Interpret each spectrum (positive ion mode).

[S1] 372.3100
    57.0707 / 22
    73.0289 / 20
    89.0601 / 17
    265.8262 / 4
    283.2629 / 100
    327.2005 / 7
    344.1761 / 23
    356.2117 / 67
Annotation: Best ion formula, uncertain: C21H42NO4+. This scan alone may not settle the call. RT = 10.7 min.
Peak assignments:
57.0707 = C4H9+
73.0289 = C3H5O2+
283.2629 = C18H35O2+ loss of C3H7NO2

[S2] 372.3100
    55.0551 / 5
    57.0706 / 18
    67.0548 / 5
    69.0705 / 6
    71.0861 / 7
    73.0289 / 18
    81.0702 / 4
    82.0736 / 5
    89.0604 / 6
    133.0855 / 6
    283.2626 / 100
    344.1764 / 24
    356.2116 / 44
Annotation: Best ion formula, uncertain: C21H42NO4+. This scan alone may not settle the call. RT = 10.6 min.
Peak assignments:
55.0551 = C4H7+
57.0706 = C4H9+
67.0548 = C5H7+
69.0705 = C5H9+
71.0861 = C5H11+
73.0289 = C3H5O2+
81.0702 = C6H9+
283.2626 = C18H35O2+ loss of C3H7NO2

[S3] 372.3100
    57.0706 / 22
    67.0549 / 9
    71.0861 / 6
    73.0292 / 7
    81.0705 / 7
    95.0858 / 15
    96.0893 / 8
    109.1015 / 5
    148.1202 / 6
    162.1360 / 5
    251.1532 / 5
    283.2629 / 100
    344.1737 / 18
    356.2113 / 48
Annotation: Best ion formula, uncertain: C21H42NO4+. RT = 10.5 min.
Peak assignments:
57.0706 = C4H9+
67.0549 = C5H7+
71.0861 = C5H11+
73.0292 = C3H5O2+
81.0705 = C6H9+
95.0858 = C7H11+
109.1015 = C8H13+
283.2629 = C18H35O2+ loss of C3H7NO2

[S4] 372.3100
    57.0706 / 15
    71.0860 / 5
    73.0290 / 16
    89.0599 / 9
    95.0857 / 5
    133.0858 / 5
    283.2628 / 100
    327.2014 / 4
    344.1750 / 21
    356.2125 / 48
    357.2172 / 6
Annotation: Best ion formula, uncertain: C21H42NO4+. This scan alone may not settle the call. RT = 10.7 min.
Peak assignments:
57.0706 = C4H9+
71.0860 = C5H11+
73.0290 = C3H5O2+
95.0857 = C7H11+
283.2628 = C18H35O2+ loss of C3H7NO2

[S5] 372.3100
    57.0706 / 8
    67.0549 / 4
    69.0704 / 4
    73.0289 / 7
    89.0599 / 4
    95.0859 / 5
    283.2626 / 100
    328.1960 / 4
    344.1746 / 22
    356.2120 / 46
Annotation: Best ion formula, uncertain: C21H42NO4+. This scan alone may not settle the call. RT = 10.4 min.
Peak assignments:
57.0706 = C4H9+
67.0549 = C5H7+
69.0704 = C5H9+
73.0289 = C3H5O2+
95.0859 = C7H11+
283.2626 = C18H35O2+ loss of C3H7NO2

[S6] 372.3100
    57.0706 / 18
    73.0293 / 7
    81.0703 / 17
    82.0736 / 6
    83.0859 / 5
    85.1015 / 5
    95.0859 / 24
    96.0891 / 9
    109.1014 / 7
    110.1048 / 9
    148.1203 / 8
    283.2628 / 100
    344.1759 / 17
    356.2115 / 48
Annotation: Best ion formula, uncertain: C21H42NO4+. RT = 10.5 min.
Peak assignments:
57.0706 = C4H9+
73.0293 = C3H5O2+
81.0703 = C6H9+
83.0859 = C6H11+
85.1015 = C6H13+
95.0859 = C7H11+
109.1014 = C8H13+
283.2628 = C18H35O2+ loss of C3H7NO2

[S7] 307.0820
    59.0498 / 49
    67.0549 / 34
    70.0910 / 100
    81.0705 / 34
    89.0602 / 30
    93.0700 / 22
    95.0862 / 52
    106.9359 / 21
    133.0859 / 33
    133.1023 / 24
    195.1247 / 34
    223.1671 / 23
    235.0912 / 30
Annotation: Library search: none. No confident formula. Small ions: 133.1023 C10H13+, 95.0862 C7H11+, 93.0700 C7H9+, 89.0602 C4H9O2+, 81.0705 C6H9+, 67.0549 C5H7+, 59.0498 C3H7O+. RT = 10.5 min

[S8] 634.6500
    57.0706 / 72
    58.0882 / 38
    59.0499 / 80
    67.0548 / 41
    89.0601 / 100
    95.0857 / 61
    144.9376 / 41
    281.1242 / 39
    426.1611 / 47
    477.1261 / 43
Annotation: Best ion formula, uncertain: C42H84NO2+. RT = 10.6 min.
Peak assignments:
57.0706 = C4H9+
59.0499 = C3H7O+
67.0548 = C5H7+
95.0857 = C7H11+

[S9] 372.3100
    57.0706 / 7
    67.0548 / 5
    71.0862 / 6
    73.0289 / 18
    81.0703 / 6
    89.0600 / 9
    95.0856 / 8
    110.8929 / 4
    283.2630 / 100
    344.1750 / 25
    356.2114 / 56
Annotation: Best ion formula, uncertain: C21H42NO4+. This spectrum alone may not be enough to confirm it. RT = 10.8 min.
Peak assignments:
57.0706 = C4H9+
67.0548 = C5H7+
71.0862 = C5H11+
73.0289 = C3H5O2+
81.0703 = C6H9+
95.0856 = C7H11+
283.2630 = C18H35O2+ loss of C3H7NO2

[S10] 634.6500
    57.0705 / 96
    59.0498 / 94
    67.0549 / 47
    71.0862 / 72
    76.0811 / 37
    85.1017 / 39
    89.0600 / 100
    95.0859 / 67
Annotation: Best ion formula, uncertain: C42H84NO2+. This scan alone may not settle the call. RT = 10.4 min.
Peak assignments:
57.0705 = C4H9+
59.0498 = C3H7O+
67.0549 = C5H7+
71.0862 = C5H11+
85.1017 = C6H13+
95.0859 = C7H11+

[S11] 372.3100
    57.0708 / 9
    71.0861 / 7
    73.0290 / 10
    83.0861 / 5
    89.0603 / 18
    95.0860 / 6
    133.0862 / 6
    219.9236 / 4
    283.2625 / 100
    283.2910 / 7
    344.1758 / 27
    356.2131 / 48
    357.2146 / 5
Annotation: Best ion formula, uncertain: C21H42NO4+. This spectrum alone may not be enough to confirm it. RT = 10.8 min.
Peak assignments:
57.0708 = C4H9+
71.0861 = C5H11+
73.0290 = C3H5O2+
83.0861 = C6H11+
95.0860 = C7H11+
283.2625 = C18H35O2+ loss of C3H7NO2

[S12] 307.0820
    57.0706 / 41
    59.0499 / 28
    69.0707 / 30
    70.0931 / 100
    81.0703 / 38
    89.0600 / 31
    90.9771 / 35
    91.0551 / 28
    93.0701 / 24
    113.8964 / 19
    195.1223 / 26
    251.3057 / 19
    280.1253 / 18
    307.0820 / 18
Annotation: Best ion formula, uncertain: C16H11N4O3+. This spectrum alone may not be enough to confirm it. RT = 10.5 min

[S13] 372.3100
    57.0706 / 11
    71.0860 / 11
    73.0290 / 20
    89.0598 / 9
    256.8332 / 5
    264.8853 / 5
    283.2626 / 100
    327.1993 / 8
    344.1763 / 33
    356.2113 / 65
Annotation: Best ion formula, uncertain: C21H42NO4+. This scan alone may not settle the call. RT = 10.6 min.
Peak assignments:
57.0706 = C4H9+
71.0860 = C5H11+
73.0290 = C3H5O2+
283.2626 = C18H35O2+ loss of C3H7NO2

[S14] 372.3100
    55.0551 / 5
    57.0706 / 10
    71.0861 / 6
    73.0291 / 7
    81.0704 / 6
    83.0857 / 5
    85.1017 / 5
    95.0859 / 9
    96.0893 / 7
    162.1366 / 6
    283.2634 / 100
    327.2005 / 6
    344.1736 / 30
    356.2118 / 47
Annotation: Best ion formula, uncertain: C21H42NO4+. This scan alone may not settle the call. RT = 10.5 min.
Peak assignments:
55.0551 = C4H7+
57.0706 = C4H9+
71.0861 = C5H11+
73.0291 = C3H5O2+
81.0704 = C6H9+
83.0857 = C6H11+
85.1017 = C6H13+
95.0859 = C7H11+
283.2634 = C18H35O2+ loss of C3H7NO2

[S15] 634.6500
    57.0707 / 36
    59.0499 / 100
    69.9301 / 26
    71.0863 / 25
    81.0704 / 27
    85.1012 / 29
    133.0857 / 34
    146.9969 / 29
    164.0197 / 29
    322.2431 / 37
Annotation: Best ion formula, uncertain: C42H84NO2+. RT = 10.6 min.
Peak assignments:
57.0707 = C4H9+
59.0499 = C3H7O+
71.0863 = C5H11+
81.0704 = C6H9+
85.1012 = C6H13+

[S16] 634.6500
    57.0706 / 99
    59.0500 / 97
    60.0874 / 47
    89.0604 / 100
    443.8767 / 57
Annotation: Best ion formula, uncertain: C42H84NO2+. RT = 10.5 min.
Chance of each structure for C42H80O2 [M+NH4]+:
[(Z)-octadec-9-enyl] (Z)-tetracos-15-enoate, CCCCCCCCC=CCCCCCCCCCCCCCC(=O)OCCCCCCCCC=CCCCCCCCC, p=5%
[(Z)-docos-13-enyl] (Z)-icos-11-enoate, CCCCCCCCC=CCCCCCCCCCCCCOC(=O)CCCCCCCCCC=CCCCCCCCC, p=4%
[(Z)-tetracos-15-enyl] (Z)-octadec-9-enoate, CCCCCCCCC=CCCCCCCCCCCCCCCOC(=O)CCCCCCCC=CCCCCCCCC, p=4%
CC(=CCCC(=O)OCC=C(C)CCCC(C)CCCC(C)CCCC(C)C)CCCC(C)CCCC(C)CCCC(C)C, p=3%
not listed, p=84%
Peak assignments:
57.0706 = C4H9+
59.0500 = C3H7O+

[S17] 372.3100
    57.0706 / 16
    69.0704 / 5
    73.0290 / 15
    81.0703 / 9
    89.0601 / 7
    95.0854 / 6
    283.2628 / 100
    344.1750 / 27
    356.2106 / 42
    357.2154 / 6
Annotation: Best ion formula, uncertain: C21H42NO4+. This scan alone may not settle the call. RT = 10.6 min.
Peak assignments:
57.0706 = C4H9+
69.0704 = C5H9+
73.0290 = C3H5O2+
81.0703 = C6H9+
95.0854 = C7H11+
283.2628 = C18H35O2+ loss of C3H7NO2

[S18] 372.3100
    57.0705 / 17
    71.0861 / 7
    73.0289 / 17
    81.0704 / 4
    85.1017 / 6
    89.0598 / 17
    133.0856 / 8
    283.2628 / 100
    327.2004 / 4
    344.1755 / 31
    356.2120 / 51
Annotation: Best ion formula, uncertain: C21H42NO4+. This scan alone may not settle the call. RT = 10.6 min.
Peak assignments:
57.0705 = C4H9+
71.0861 = C5H11+
73.0289 = C3H5O2+
81.0704 = C6H9+
85.1017 = C6H13+
283.2628 = C18H35O2+ loss of C3H7NO2

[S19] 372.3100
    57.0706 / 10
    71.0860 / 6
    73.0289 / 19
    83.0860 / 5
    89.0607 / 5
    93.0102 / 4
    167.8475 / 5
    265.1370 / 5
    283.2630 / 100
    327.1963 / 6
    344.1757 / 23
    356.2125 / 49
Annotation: Best ion formula, uncertain: C21H42NO4+. This scan alone may not settle the call. RT = 10.7 min.
Peak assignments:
57.0706 = C4H9+
71.0860 = C5H11+
73.0289 = C3H5O2+
83.0860 = C6H11+
283.2630 = C18H35O2+ loss of C3H7NO2

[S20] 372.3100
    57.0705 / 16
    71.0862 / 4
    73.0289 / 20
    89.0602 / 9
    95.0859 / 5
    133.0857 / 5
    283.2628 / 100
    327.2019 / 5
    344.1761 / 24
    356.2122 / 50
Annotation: Best ion formula, uncertain: C21H42NO4+. This scan alone may not settle the call. RT = 10.7 min.
Peak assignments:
57.0705 = C4H9+
71.0862 = C5H11+
73.0289 = C3H5O2+
95.0859 = C7H11+
283.2628 = C18H35O2+ loss of C3H7NO2

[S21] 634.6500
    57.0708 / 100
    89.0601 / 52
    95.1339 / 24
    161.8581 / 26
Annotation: Best ion formula, uncertain: C42H84NO2+. RT = 10.5 min.
Peak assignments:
57.0708 = C4H9+

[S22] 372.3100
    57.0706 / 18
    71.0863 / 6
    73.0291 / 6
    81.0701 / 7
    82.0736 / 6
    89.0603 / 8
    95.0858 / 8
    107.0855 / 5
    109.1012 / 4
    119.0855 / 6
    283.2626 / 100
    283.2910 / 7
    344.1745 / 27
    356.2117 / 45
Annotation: Best ion formula, uncertain: C21H42NO4+. This scan alone may not settle the call. RT = 10.5 min.
Peak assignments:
57.0706 = C4H9+
71.0863 = C5H11+
73.0291 = C3H5O2+
81.0701 = C6H9+
95.0858 = C7H11+
107.0855 = C8H11+
109.1012 = C8H13+
119.0855 = C9H11+
283.2626 = C18H35O2+ loss of C3H7NO2

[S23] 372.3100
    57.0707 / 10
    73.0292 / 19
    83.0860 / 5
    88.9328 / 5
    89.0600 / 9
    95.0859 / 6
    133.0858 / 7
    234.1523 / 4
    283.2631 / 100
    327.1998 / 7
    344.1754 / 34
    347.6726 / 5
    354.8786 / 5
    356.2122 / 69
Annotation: Best ion formula, uncertain: C21H42NO4+. This scan alone may not settle the call. RT = 10.4 min.
Peak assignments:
57.0707 = C4H9+
73.0292 = C3H5O2+
83.0860 = C6H11+
95.0859 = C7H11+
283.2631 = C18H35O2+ loss of C3H7NO2

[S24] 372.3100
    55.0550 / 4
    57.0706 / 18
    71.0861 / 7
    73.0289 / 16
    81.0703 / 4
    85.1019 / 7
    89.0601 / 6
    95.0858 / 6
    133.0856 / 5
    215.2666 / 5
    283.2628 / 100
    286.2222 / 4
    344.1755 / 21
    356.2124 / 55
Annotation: Best ion formula, uncertain: C21H42NO4+. This spectrum alone may not be enough to confirm it. RT = 10.8 min.
Peak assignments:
55.0550 = C4H7+
57.0706 = C4H9+
71.0861 = C5H11+
73.0289 = C3H5O2+
81.0703 = C6H9+
85.1019 = C6H13+
95.0858 = C7H11+
283.2628 = C18H35O2+ loss of C3H7NO2

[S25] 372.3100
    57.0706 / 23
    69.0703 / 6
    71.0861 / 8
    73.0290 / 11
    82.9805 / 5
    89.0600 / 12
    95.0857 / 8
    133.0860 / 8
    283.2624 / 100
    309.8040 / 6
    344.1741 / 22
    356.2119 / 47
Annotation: Best ion formula, uncertain: C21H42NO4+. This spectrum alone may not be enough to confirm it. RT = 10.8 min.
Peak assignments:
57.0706 = C4H9+
69.0703 = C5H9+
71.0861 = C5H11+
73.0290 = C3H5O2+
95.0857 = C7H11+
283.2624 = C18H35O2+ loss of C3H7NO2

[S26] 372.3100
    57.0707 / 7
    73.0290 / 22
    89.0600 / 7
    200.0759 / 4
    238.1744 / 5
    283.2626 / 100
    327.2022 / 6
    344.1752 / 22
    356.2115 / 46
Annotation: Best ion formula, uncertain: C21H42NO4+. This scan alone may not settle the call. RT = 10.6 min.
Peak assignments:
57.0707 = C4H9+
73.0290 = C3H5O2+
283.2626 = C18H35O2+ loss of C3H7NO2

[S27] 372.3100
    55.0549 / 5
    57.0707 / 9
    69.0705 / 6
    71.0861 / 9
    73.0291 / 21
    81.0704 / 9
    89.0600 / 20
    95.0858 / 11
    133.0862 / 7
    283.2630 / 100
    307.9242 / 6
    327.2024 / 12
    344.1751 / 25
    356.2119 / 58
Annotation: Best ion formula, uncertain: C21H42NO4+. This spectrum alone may not be enough to confirm it. RT = 10.8 min.
Peak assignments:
55.0549 = C4H7+
57.0707 = C4H9+
69.0705 = C5H9+
71.0861 = C5H11+
73.0291 = C3H5O2+
81.0704 = C6H9+
95.0858 = C7H11+
283.2630 = C18H35O2+ loss of C3H7NO2

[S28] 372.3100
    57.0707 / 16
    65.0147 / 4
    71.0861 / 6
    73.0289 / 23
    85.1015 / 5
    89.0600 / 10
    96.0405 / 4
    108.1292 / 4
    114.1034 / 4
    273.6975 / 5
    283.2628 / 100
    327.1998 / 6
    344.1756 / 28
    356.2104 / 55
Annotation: Best ion formula, uncertain: C21H42NO4+. This scan alone may not settle the call. RT = 10.7 min.
Peak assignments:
57.0707 = C4H9+
71.0861 = C5H11+
73.0289 = C3H5O2+
85.1015 = C6H13+
283.2628 = C18H35O2+ loss of C3H7NO2

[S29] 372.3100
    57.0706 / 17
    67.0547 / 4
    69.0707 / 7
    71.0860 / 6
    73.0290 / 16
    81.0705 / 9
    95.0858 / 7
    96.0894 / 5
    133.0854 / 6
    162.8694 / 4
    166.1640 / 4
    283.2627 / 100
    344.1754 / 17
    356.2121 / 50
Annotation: Best ion formula, uncertain: C21H42NO4+. This scan alone may not settle the call. RT = 10.4 min.
Peak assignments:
57.0706 = C4H9+
67.0547 = C5H7+
69.0707 = C5H9+
71.0860 = C5H11+
73.0290 = C3H5O2+
81.0705 = C6H9+
95.0858 = C7H11+
283.2627 = C18H35O2+ loss of C3H7NO2

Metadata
Species: Papio
Acquired on: Q Exactive
Study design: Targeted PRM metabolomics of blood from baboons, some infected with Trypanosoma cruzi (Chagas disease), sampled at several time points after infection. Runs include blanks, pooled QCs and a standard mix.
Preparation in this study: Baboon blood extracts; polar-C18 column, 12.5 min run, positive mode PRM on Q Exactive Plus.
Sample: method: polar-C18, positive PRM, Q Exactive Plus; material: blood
Dataset: Massive UTEP BB Pos PRM 04192019
Repository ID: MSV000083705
